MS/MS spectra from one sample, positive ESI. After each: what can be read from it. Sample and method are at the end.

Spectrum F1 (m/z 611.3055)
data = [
    (611.306,100,"C29H48NaO12+ (precursor)"),
    (438.220,5,"C21H35NaO8+•"),
    (437.212,16,"C21H34NaO8+ (C8H14O4 lost)"),
    (424.200,6),
    (423.202,24),
    (228.134,5),
    (211.095,7),
    (200.949,5),
    (197.080,10,"C10H13O4+"),
    (123.043,6)
]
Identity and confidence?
Best ion formula, uncertain: C29H48NaO12+. Eluted at 6.2 min.

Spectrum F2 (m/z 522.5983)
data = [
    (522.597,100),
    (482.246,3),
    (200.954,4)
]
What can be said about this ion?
Best ion formula, uncertain: C36H76N+. This scan alone may not settle the call. Eluted at 9.2 min.

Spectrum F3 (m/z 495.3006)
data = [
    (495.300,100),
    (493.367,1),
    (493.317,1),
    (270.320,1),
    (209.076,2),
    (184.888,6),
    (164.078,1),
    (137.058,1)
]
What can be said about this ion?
The ion is C29H45NaO3P+. This ion alone may not settle the call. Eluted at 9.8 min.

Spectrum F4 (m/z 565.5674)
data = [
    (565.569,7,"C36H73N2O2+ (precursor)"),
    (328.340,4),
    (327.335,18,"C20H43N2O+"),
    (311.313,22),
    (310.311,90,"C20H40NO+"),
    (309.326,14,"C20H41N2+"),
    (299.307,21,"C18H39N2O+"),
    (283.282,17),
    (282.280,100,"C18H36NO+"),
    (281.296,16,"C18H37N2+")
]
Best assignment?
[M+H]+ of C36H72N2O2; probably N-[2-(hexadecanoylamino)ethyl]octadecanamide, CCCCCCCCCCCCCCCCCC(=O)NCCNC(=O)CCCCCCCCCCCCCCC or a near isomer. Class: Fatty Acyls. Eluted at 9.7 min.
Structure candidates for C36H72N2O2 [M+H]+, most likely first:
N-[2-(hexadecanoylamino)ethyl]octadecanamide, CCCCCCCCCCCCCCCCCC(=O)NCCNC(=O)CCCCCCCCCCCCCCC 0.73
other 0.27

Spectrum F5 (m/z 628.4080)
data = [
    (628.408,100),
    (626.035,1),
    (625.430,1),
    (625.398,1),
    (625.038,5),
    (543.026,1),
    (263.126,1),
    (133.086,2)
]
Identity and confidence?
Best ion formula, uncertain: C30H62NO10S+. This scan alone may not settle the call. Eluted at 8.9 min.

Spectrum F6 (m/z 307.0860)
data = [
    (307.085,59,"C13H15N4O3S+ (precursor)"),
    (241.110,56,"C13H13N4O+ (H2O2S lost)"),
    (204.044,43,"C6H10N3O3S+ (C7H5N lost)"),
    (186.034,36,"C6H8N3O2S+ (piece *S(=O)(=O)Nc1nc(C)cc(C)n1)"),
    (184.007,58,"C7H6NO3S+ (piece *S(=O)(=O)c1ccc(NC=O)cc1)"),
    (148.050,27,"C7H6N3O+ (C6H9NO2S lost)"),
    (136.040,33,"C7H6NO2+ (C6H9N3OS lost)"),
    (124.087,100,"C6H10N3+ (piece *Nc1nc(C)cc(C)n1)"),
    (123.079,63,"C6H9N3+•"),
    (120.045,47,"C7H6NO+ (piece *c1ccc(NC=O)cc1)")
]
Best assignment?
Likely Cc1cc(C)nc(NS(=O)(=O)c2ccc(NC=O)cc2)n1 (C13H14N4O3S, [M+H]+). Class: Benzene and substituted derivatives. Eluted at 3.3 min.
Structure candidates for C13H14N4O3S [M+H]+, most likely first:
Cc1cc(C)nc(NS(=O)(=O)c2ccc(NC=O)cc2)n1 0.73
other 0.27

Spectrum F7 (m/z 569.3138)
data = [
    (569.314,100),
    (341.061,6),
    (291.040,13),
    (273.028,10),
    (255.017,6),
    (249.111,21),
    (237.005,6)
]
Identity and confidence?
The ion is C24H50NaO13+. This ion alone may not settle the call. Eluted at 3.9 min.

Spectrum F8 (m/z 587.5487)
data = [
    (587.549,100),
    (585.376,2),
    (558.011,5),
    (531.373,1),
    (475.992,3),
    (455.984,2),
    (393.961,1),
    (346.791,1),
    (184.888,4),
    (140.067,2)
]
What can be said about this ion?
The ion is C36H72N2NaO2+. This ion alone may not settle the call. Eluted at 9.6 min.

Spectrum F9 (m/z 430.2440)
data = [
    (430.244,8,"C21H36NO8+ (precursor)"),
    (242.140,8,"C12H20NO4+ (C9H16O4 lost)"),
    (217.125,11),
    (216.123,100,"C10H18NO4+"),
    (159.065,35,"C7H11O4+ (piece *CCOC(=O)CCC(=O)OC)"),
    (123.117,16,"C9H15+"),
    (115.039,15,"C5H7O3+ (piece *C(=O)CCC(=O)OC)"),
    (102.093,4,"C5H12NO+"),
    (99.044,6,"C5H7O2+"),
    (84.082,5,"C5H10N+ tetrahydropyridinium (piperidine type)")
]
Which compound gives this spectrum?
Likely COC(=O)CCC(=O)OCCN1C(C)(C)CC(OC(=O)CCC(=O)OC)CC1(C)C (C21H35NO8, [M+H]+). Eluted at 4.0 min.
Structure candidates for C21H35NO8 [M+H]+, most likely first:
COC(=O)CCC(=O)OCCN1C(C)(C)CC(OC(=O)CCC(=O)OC)CC1(C)C 0.78
other 0.22

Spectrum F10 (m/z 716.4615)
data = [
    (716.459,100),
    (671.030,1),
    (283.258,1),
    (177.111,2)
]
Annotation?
Best ion formula, uncertain: C34H70NO12S+. This scan alone may not settle the call. Eluted at 8.8 min.

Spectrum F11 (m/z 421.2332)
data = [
    (421.233,63,"C18H39NaO7P+ (precursor)"),
    (419.184,100),
    (322.144,7),
    (321.144,66,"C12H27NaO6P+ (C6H12O lost)"),
    (285.113,6),
    (221.056,31),
    (203.044,7,"C6H13NaO4P+"),
    (146.982,30,"C2H5NaO4P+")
]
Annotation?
C18H39NaO7P+; most likely C18H39O7P as [M+Na]+. No structure assigned. Class: Organic phosphoric acids and derivatives. Eluted at 7.3 min.
Structure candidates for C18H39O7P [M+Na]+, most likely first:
Tri(butoxyethyl)phosphate, CCCCOCCOP(=O)(OCCOCCCC)OCCOCCCC 0.16
other 0.84

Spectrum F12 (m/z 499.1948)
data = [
    (499.192,100,"C25H32NaO9+ (precursor)"),
    (251.094,2),
    (236.921,2),
    (185.081,5,"C9H13O4+"),
    (169.050,3,"C8H9O4+"),
    (153.051,4,"C6H10NaO3+"),
    (152.040,4),
    (151.040,27,"C8H7O3+"),
    (125.060,3,"C7H9O2+")
]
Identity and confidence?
C25H32NaO9+; most likely C25H32O9 as [M+Na]+. No structure assigned. This ion alone may not settle the call. Eluted at 4.3 min.

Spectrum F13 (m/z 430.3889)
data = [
    (430.389,12,"C25H52NO4+ (precursor)"),
    (313.299,4),
    (312.299,22),
    (311.295,100,"C20H39O2+ (C5H13NO2 lost)")
]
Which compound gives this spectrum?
[M]+ of C25H52NO4; a weak lead is bis(2-hydroxyethyl)-methyl-(2-octadecanoyloxyethyl)azanium, CCCCCCCCCCCCCCCCCC(=O)OCC[N+](C)(CCO)CCO or something close to it. Eluted at 8.1 min.
Structure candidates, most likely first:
bis(2-hydroxyethyl)-methyl-(2-octadecanoyloxyethyl)azanium, CCCCCCCCCCCCCCCCCC(=O)OCC[N+](C)(CCO)CCO as [M]+ 0.62
2-(2-prop-2-enoxyethoxy)ethyl octadecanoate, C=CCOCCOCCOC(=O)CCCCCCCCCCCCCCCCC as [M+NH4]+ 0.04
2-[2-[2-(methylamino)ethoxy]ethoxy]ethyl octadecanoate, CCCCCCCCCCCCCCCCCC(=O)OCCOCCOCCNC as [M+H]+ 0.03
other 0.31

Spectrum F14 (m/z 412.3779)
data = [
    (412.377,56,"C25H50NO3+ (precursor)"),
    (371.156,4),
    (313.292,17),
    (312.289,100,"C19H38NO2+ (C6H12O lost)"),
    (272.261,17),
    (256.236,13),
    (255.233,65,"C16H31O2+ (C9H19NO lost)"),
    (123.117,6,"C9H15+"),
    (102.092,19,"C5H12NO+")
]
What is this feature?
C25H50NO3+; most likely C25H49NO3 as [M+H]+. No structure assigned. Class: Fatty Acyls. Eluted at 7.2 min.
Structure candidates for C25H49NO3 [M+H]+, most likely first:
CCCCCCCCCCCCCC(=O)OCCN1C(C)(C)CC(O)CC1(C)C (in silico) 0.18
other 0.82

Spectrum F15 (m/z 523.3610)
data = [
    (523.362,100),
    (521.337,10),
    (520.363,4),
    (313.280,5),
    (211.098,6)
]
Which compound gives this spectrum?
Best ion formula, uncertain: C28H52NaO7+. This scan alone may not settle the call. Eluted at 9.1 min.

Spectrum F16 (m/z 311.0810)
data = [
    (311.081,17,"C12H15N4O4S+ (precursor)"),
    (245.102,11,"C12H13N4O2+ (H2O2S lost)"),
    (218.023,9,"C6H8N3O4S+ (piece *S(=O)(=O)Nc1cc(OC)nc(OC)n1)"),
    (173.058,9),
    (157.080,8),
    (156.076,100,"C6H10N3O2+ (piece *Nc1cc(OC)nc(OC)n1)"),
    (156.011,37,"C6H6NO2S+ (piece *S(=O)(=O)c1ccc(N)cc1)"),
    (154.061,10,"C6H8N3O2+ (piece *Nc1cc(OC)nc(OC)n1)"),
    (108.045,39,"C6H6NO+"),
    (92.050,21,"C6H6N+ (piece *c1ccc(N)cc1)")
]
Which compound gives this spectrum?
Likely Sulfadimethoxine, COc1cc(NS(=O)(=O)c2ccc(N)cc2)nc(OC)n1 (C12H14N4O4S, [M+H]+). Eluted at 4.5 min.
Structure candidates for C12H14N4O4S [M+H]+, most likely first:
Sulfadimethoxine, COc1cc(NS(=O)(=O)c2ccc(N)cc2)nc(OC)n1 0.79
sulphamoprine, COc1cc(OC)nc(NS(=O)(=O)c2ccc(N)cc2)n1 0.09
Sulfadoxine, COc1ncnc(NS(=O)(=O)c2ccc(N)cc2)c1OC 0.05
other 0.07

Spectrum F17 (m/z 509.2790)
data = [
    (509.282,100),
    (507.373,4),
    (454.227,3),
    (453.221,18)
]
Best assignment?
The ion is C29H43NaO4P+. This ion alone may not settle the call. Eluted at 8.2 min.

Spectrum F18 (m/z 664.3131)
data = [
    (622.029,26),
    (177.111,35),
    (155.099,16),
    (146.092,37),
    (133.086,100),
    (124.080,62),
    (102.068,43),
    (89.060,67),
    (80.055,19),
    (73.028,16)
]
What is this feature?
By mass alone: 89.060 C4H9O2+, 73.028 C3H5O2+. Eluted at 5.9 min.

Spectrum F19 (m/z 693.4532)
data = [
    (693.457,100,"C37H66NaO10+ (precursor)"),
    (691.439,21),
    (690.482,4),
    (506.354,3),
    (505.350,18),
    (438.221,3),
    (437.215,12,"C21H34NaO8+"),
    (329.155,2),
    (211.094,6,"C9H16NaO4+"),
    (171.104,3)
]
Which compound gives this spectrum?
The ion is C37H66NaO10+. Eluted at 9.5 min.

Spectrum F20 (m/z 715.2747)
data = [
    (644.009,6),
    (247.063,6),
    (189.091,10,"C12H13O2+"),
    (178.056,7),
    (177.055,100,"C10H9O3+"),
    (146.032,5),
    (145.028,25,"C9H5O2+"),
    (137.059,21,"C8H9O2+"),
    (89.059,10,"C4H9O2+")
]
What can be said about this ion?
C40H43O12+; most likely C40H42O12 as [M+H]+. No structure assigned. Eluted at 6.4 min.
Structure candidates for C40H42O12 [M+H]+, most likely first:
COc1cc(C=CC(=O)OCC(Cc2ccc(O)c(OC)c2)C(COC(=O)C=Cc2ccc(O)c(OC)c2)Cc2ccc(O)c(OC)c2)ccc1O 0.30
COc1ccc(C=CC(=O)OCC(Cc2ccc(O)c(OC)c2)C(COC(=O)C=Cc2ccc(O)c(OC)c2)Cc2ccc(O)c(OC)c2)cc1O 0.05
COc1ccc(CC(COC(=O)C=Cc2ccc(O)c(OC)c2)C(COC(=O)C=Cc2ccc(O)c(OC)c2)Cc2ccc(O)c(OC)c2)cc1O (in silico) 0.03
other 0.62

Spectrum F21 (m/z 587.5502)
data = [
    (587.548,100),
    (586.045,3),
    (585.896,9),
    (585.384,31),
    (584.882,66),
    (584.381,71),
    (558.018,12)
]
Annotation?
Best ion formula, uncertain: C36H72N2NaO2+. This ion alone may not settle the call. Much of the strong signal is not assigned to this ion. Eluted at 9.0 min.

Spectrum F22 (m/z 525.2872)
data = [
    (525.289,100,"C22H46NaO12+ (precursor)"),
    (181.050,16,"C9H9O4+"),
    (155.071,3,"C8H11O3+")
]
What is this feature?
Likely undecaethylene glycol, OCCOCCOCCOCCOCCOCCOCCOCCOCCOCCOCCO (C22H46O12, [M+Na]+). Class: Organooxygen compounds. This ion alone may not settle the call. Eluted at 3.8 min.

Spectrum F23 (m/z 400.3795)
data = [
    (400.377,11,"C24H50NO3+ (precursor)"),
    (312.297,29),
    (311.295,100,"C20H39O2+ (C4H11NO lost)"),
    (95.085,4,"C7H11+")
]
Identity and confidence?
Best ion formula, uncertain: C24H50NO3+. Eluted at 8.3 min.
Structure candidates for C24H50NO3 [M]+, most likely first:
2-hydroxyethyl-dimethyl-(2-octadecanoyloxyethyl)azanium, CCCCCCCCCCCCCCCCCC(=O)OCC[N+](C)(C)CCO 0.42
other 0.58

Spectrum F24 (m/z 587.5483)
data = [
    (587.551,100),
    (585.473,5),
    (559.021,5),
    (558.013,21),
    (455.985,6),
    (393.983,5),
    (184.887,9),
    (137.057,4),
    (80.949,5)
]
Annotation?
The ion is C36H72N2NaO2+. This ion alone may not settle the call. Eluted at 10.0 min.

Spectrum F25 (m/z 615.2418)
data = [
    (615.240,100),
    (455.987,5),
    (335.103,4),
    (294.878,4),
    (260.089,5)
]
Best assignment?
Best ion formula, uncertain: C30H40NaO12+. Eluted at 4.7 min.

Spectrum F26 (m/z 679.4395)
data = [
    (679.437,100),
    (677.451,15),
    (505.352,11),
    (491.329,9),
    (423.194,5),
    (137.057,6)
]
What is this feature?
The ion is C36H64NaO10+. This scan alone may not settle the call. Eluted at 9.4 min.

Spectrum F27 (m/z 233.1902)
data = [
    (233.190,75,"C16H25O+ (precursor)"),
    (218.160,14),
    (217.159,100,"C15H21O+ (CH4 lost)"),
    (203.143,7,"C14H19O+ (C2H6 lost)"),
    (201.125,15),
    (175.113,5,"C12H15O+ (C4H10 lost)"),
    (133.068,6),
    (119.085,7,"C9H11+ (C7H14O lost)"),
    (107.084,7)
]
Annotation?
C16H25O+; most likely C16H24O as [M+H]+. No structure assigned. Eluted at 7.7 min.
Structure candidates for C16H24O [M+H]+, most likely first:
1-(3,5-ditert-butylphenyl)ethanone, CC(=O)c1cc(C(C)(C)C)cc(C(C)(C)C)c1 0.10
other 0.90

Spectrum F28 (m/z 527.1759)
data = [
    (325.091,6,"C15H17O8+"),
    (199.061,5,"C9H11O5+"),
    (185.081,22,"C9H13O4+"),
    (182.054,11),
    (181.049,100,"C9H9O4+"),
    (154.063,6),
    (153.055,14,"C8H9O3+")
]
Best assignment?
[M+H]+ of C24H30O13; a weak lead is COc1cc(C(=O)OCC2OC(Oc3cc(OC)c(OC)c(OC)c3)C(O)C(O)C2O)cc(OC)c1O or something close to it. Class: Tannins. Eluted at 4.3 min.
Structure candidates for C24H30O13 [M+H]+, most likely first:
COc1cc(C(=O)OCC2OC(Oc3cc(OC)c(OC)c(OC)c3)C(O)C(O)C2O)cc(OC)c1O 0.12
COc1cc(OC)c(OC2OC(COC(=O)c3cc(OC)c(O)c(OC)c3)C(O)C(O)C2O)c(OC)c1 (in silico) 0.04
other 0.84

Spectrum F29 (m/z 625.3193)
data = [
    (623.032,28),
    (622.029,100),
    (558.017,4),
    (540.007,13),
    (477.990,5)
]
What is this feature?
Best ion formula, uncertain: C30H50NaO12+. This scan alone may not settle the call. Much of the strong signal is not assigned to this ion. Eluted at 6.4 min.

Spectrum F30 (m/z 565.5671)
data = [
    (327.336,18,"C20H43N2O+"),
    (311.312,14),
    (310.311,100,"C20H40NO+"),
    (309.324,11),
    (300.310,6),
    (299.305,30,"C18H39N2O+"),
    (283.283,20),
    (282.279,94,"C18H36NO+"),
    (281.296,13,"C18H37N2+"),
    (184.887,5)
]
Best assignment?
[M+H]+ of C36H72N2O2; probably N-[2-(hexadecanoylamino)ethyl]octadecanamide, CCCCCCCCCCCCCCCCCC(=O)NCCNC(=O)CCCCCCCCCCCCCCC or a near isomer. Class: Fatty Acyls. Eluted at 9.2 min.
Structure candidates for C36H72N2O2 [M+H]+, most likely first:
N-[2-(hexadecanoylamino)ethyl]octadecanamide, CCCCCCCCCCCCCCCCCC(=O)NCCNC(=O)CCCCCCCCCCCCCCC 0.73
other 0.27

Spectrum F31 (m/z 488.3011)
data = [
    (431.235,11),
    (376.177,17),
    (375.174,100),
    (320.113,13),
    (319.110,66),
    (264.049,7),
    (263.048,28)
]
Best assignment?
Best ion formula, uncertain: C29H44O4P+. What was isolated is the M+1 isotope of that ion. Eluted at 8.2 min.

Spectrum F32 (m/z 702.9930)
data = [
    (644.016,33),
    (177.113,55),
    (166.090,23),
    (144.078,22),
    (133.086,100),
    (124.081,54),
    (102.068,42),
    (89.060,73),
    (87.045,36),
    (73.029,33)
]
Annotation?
By mass alone: 89.060 C4H9O2+, 87.045 C4H7O2+, 73.029 C3H5O2+. Eluted at 5.9 min.

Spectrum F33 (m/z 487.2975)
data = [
    (485.117,24),
    (431.235,22,"C25H36O4P+ (C4H8 lost)"),
    (376.177,26),
    (375.171,100,"C21H28O4P+ (C8H16 lost)"),
    (320.112,17),
    (319.109,87,"C17H20O4P+ (C12H24 lost)"),
    (263.047,41,"C13H12O4P+"),
    (158.961,5),
    (80.950,6)
]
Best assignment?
Tentatively CC(C)(C)c1cc2c(c(C(C)(C)C)c1)OP(=O)(O)Oc1c(cc(C(C)(C)C)cc1C(C)(C)C)C2 (C29H43O4P, [M+H]+). Class: Organic phosphoric acids and derivatives. Eluted at 8.3 min.
Structure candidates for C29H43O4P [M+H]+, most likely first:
CC(C)(C)c1cc2c(c(C(C)(C)C)c1)OP(=O)(O)Oc1c(cc(C(C)(C)C)cc1C(C)(C)C)C2 0.58
other 0.42

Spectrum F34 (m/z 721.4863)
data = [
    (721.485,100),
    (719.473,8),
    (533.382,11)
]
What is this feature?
Best ion formula, uncertain: C39H70NaO10+. Eluted at 10.0 min.

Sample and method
Sample origin: Homo sapiens
Acquired on: maXis
Study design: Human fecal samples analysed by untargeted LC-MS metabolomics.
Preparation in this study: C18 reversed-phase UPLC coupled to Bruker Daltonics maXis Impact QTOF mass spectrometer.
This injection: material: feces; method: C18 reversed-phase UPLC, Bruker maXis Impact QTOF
Project: ONR - Human- QTOF
